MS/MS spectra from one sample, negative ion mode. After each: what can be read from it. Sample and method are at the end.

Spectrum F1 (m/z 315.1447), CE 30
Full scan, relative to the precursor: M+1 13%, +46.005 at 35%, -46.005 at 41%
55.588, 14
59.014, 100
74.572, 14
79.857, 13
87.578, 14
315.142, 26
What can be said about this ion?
The ion is C15H23O7-. This scan alone may not settle the call. Confidence 0.93. Observed at 28.1 min.
Annotated peaks: 59.014: C2H3O2-; 315.142: precursor

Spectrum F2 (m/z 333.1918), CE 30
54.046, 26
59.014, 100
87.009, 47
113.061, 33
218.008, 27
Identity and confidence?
Tentative composition C16H29O7-. Confidence 0.81. The spectrum may be mixed. Observed at 28.1 min.
Annotated peaks: 59.014: C2H3O2-; 87.009: C3H3O3-; 113.061: C6H9O2-

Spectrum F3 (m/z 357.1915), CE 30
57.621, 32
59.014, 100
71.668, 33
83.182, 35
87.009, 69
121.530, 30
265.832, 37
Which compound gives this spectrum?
The ion is C18H29O7-. Confidence 0.96. The spectrum may be mixed. Observed at 28.1 min.
Annotated peaks: 59.014: C2H3O2-; 87.009: C3H3O3-

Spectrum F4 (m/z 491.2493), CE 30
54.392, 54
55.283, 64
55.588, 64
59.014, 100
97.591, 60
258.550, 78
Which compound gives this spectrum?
The ion is C23H39O11-. This ion alone may not settle the call. Much of the strong signal is not assigned to this ion. The spectrum may be mixed. Observed at 28.1 min.

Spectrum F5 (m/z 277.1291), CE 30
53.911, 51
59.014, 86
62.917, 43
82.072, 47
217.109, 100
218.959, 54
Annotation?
The ion is C12H21O7-. This scan alone may not settle the call. The spectrum may be mixed. Observed at 28.1 min.

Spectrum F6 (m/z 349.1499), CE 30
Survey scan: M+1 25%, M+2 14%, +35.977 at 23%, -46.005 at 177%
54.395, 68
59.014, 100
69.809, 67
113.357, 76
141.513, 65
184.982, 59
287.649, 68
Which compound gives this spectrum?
The ion is C15H25O9-. This ion alone may not settle the call. Much of the strong signal is not assigned to this ion. Observed at 28.1 min.

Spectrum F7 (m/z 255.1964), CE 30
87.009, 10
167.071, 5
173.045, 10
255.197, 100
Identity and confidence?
Tentative composition C15H27O3-. This scan alone may not settle the call. The spectrum may be mixed. Observed at 28.1 min.

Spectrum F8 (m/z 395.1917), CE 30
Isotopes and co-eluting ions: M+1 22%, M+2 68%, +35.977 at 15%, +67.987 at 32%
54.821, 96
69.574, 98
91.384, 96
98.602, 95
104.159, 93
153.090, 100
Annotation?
Tentative composition C17H31O10-. This ion alone may not settle the call. Much of the strong signal is not assigned to this ion. Observed at 28.0 min.

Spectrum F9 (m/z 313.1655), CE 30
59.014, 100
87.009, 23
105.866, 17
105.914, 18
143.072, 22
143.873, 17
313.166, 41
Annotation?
Tentative composition C16H25O6-. This scan alone may not settle the call. Confidence 0.87. The spectrum may be mixed. Observed at 28.0 min.
Annotated peaks: 59.014: C2H3O2-; 87.009: C3H3O3-; 143.072: C7H11O3-; 313.166: precursor

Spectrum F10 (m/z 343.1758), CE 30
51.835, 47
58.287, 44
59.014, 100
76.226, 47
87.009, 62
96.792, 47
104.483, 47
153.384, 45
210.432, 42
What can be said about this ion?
The ion is C17H27O7-. Much of the strong signal is not assigned to this ion. The spectrum may be mixed. Observed at 28.1 min.

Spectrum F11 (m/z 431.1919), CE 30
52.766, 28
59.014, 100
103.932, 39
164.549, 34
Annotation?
Tentative composition C20H31O10-. This scan alone may not settle the call. Much of the strong signal is not assigned to this ion. The spectrum may be mixed. Observed at 28.0 min.

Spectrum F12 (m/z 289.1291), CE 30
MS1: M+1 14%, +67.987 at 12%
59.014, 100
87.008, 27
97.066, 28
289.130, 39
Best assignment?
Tentative composition C13H21O7-. Confidence 0.77. Observed at 28.0 min.
Annotated peaks: 59.014: C2H3O2-; 87.008: C3H3O3-; 97.066: C6H9O-; 289.130: precursor

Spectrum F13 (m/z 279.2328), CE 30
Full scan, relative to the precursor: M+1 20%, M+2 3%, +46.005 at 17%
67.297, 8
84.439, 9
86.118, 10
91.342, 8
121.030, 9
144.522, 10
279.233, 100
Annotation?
The ion is C18H31O2-. This scan alone may not settle the call. Observed at 28.1 min.

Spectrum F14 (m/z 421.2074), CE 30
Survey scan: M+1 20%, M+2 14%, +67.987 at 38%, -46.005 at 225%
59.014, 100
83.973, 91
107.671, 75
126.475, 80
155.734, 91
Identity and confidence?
The ion is C19H33O10-. This ion alone may not settle the call. Much of the strong signal is not assigned to this ion. Observed at 28.1 min.

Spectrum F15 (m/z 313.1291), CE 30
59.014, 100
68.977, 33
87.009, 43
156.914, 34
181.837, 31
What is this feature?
Tentative composition C15H21O7-. Confidence 0.64. The spectrum may be mixed. Observed at 28.1 min.
Annotated peaks: 59.014: C2H3O2-; 87.009: C3H3O3-

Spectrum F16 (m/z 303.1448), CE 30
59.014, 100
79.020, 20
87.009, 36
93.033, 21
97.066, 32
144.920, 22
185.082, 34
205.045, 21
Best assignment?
Tentative composition C14H23O7-. Confidence 0.81. The spectrum may be mixed. Observed at 28.1 min.
Annotated peaks: 59.014: C2H3O2-; 87.009: C3H3O3-; 97.066: C6H9O-; 185.082: C9H13O4-

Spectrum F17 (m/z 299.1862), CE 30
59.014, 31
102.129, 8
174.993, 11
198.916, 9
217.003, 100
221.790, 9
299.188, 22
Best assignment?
Tentative composition C16H27O5-. This ion alone may not settle the call. Much of the strong signal is not assigned to this ion. The spectrum may be mixed. Observed at 28.0 min.

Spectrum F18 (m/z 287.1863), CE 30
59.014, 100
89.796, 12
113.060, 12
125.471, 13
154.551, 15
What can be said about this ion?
The ion is C15H27O5-. Confidence 0.99. The spectrum may be mixed. Observed at 28.0 min.
Annotated peaks: 59.014: C2H3O2-; 113.060: C6H9O2-

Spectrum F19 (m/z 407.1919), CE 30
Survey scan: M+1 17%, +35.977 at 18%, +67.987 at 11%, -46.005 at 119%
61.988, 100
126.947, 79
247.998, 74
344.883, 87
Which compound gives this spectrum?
Tentative composition C18H31O10-. This scan alone may not settle the call. Much of the strong signal is not assigned to this ion. Observed at 28.1 min.

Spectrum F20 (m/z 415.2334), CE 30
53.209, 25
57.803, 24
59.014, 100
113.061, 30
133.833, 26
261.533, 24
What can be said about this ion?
The ion is C21H35O8-. Confidence 0.92. The spectrum may be mixed. Observed at 28.1 min.
Annotated peaks: 59.014: C2H3O2-; 113.061: C6H9O2-

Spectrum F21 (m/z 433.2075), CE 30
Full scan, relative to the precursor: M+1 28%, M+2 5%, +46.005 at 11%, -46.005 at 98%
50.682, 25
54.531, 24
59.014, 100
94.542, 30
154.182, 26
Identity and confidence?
Tentative composition C20H33O10-. This scan alone may not settle the call. Much of the strong signal is not assigned to this ion. Observed at 28.1 min.

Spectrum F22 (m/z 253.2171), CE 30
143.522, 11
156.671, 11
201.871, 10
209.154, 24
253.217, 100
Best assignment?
The ion is C16H29O2-. This scan alone may not settle the call. The spectrum may be mixed. Observed at 28.1 min.

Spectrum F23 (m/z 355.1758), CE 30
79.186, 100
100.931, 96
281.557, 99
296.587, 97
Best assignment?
Tentative composition C18H27O7-. This scan alone may not settle the call. Much of the strong signal is not assigned to this ion. The spectrum may be mixed. Observed at 28.1 min.

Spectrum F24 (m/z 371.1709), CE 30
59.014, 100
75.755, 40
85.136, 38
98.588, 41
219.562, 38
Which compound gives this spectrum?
The ion is C18H27O8-. This scan alone may not settle the call. Much of the strong signal is not assigned to this ion. The spectrum may be mixed. Observed at 28.1 min.

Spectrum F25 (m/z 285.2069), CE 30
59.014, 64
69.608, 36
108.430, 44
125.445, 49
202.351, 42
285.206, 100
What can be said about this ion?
The ion is C16H29O4-. This scan alone may not settle the call. The spectrum may be mixed. Observed at 28.1 min.

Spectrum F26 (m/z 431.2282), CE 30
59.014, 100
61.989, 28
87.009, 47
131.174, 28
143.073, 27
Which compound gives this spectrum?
Tentative composition C21H35O9-. Confidence 0.72. The spectrum may be mixed. Observed at 28.1 min.
Annotated peaks: 59.014: C2H3O2-; 87.009: C3H3O3-

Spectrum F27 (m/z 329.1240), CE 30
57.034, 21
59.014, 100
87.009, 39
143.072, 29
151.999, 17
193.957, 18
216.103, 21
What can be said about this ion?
Tentative composition C15H21O8-. This scan alone may not settle the call. Confidence 0.84. The spectrum may be mixed. Observed at 28.1 min.
Annotated peaks: 57.034: C3H5O-; 59.014: C2H3O2-; 87.009: C3H3O3-; 143.072: C7H11O3-

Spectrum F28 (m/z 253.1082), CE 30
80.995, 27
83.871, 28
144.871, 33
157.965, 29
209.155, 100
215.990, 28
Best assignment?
Tentative composition C13H17O5-. This ion alone may not settle the call. Much of the strong signal is not assigned to this ion. The spectrum may be mixed. Observed at 28.0 min.

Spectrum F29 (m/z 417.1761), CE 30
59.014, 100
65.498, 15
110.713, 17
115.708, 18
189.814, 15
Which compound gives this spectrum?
The ion is C19H29O10-. This scan alone may not settle the call. Confidence 0.97. The spectrum may be mixed. Observed at 28.1 min.
Annotated peaks: 59.014: C2H3O2-

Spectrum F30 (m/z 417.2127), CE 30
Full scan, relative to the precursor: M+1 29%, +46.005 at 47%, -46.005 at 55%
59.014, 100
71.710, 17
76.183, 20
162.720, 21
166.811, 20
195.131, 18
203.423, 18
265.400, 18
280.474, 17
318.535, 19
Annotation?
The ion is C20H33O9-. This scan alone may not settle the call. Much of the strong signal is not assigned to this ion. Observed at 28.1 min.

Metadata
Sample origin: Caenorhabditis elegans
Acquired on: Thermo Orbitrap ID-X Tribrid
Study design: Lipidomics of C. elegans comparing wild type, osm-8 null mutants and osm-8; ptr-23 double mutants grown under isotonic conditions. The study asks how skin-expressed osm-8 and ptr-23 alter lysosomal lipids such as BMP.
Time: day 1 adult
Medium: NGM plates with OP50, 51 mM NaCl
Genotype: osm-8(dr170) mutant
Material: whole worms (day 1 adults)
Method: negative mode lipidomics, C18
Dataset: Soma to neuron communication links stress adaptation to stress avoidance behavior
